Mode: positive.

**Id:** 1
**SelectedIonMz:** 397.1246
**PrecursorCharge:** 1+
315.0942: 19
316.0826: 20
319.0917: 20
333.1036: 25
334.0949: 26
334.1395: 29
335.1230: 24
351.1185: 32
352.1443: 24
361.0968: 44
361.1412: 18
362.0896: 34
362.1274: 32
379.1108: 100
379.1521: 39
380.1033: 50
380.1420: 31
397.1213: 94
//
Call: Mass differences fit CH2O2 to 351.1185. RT 71 s.

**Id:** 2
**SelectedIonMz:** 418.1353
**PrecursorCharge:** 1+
101.0597: 18 <C5H9O2+>
111.0441: 51 <C6H7O2+>
129.0547: 55 <C6H9O3+>
147.0654: 34 <C6H11O4+>
183.1019: 30 <C10H15O3+>
201.1119: 100 <C10H17O4+>
245.0811: 17 <C14H13O4+>
291.0870: 21 <C15H15O6+>
319.0811: 37 <C16H15O7+ (loss of CH9NO4)>
337.0922: 45 <C16H17O8+ (loss of CH7NO3)>
347.0763: 24 <C17H15O8+ (loss of H9NO3)>
347.1134: 16
355.1032: 22 <C16H19O9+ (loss of CH5NO2)>
365.0866: 60 <C17H17O9+ (loss of 2 H2O + NH3)>
365.1248: 32
383.0963: 66 <C17H19O10+ (loss of H2O + NH3)>
401.1063: 22
401.2159: 31
//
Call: C17H24NO11+; most likely C17H20O11 as [M+NH4]+. No structure assigned. RT 70 s.

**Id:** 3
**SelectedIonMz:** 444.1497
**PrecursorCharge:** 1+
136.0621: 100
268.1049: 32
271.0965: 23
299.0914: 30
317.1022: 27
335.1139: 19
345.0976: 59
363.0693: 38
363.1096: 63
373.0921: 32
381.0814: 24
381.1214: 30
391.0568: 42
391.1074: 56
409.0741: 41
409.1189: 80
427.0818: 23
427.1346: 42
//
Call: Ion formula C19H26NO11+; adduct and structure open. This scan alone may not settle the call. RT 71 s.

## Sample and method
Source given for the study: environmental samples
MS platform: Q Exactive
Study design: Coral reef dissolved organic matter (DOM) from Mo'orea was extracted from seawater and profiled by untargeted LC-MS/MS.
Material: seawater DOM (PPL extract)
Method: Q Exactive LC-MS/MS, PPL extract
Setting: coral reef, Mo'orea
Project: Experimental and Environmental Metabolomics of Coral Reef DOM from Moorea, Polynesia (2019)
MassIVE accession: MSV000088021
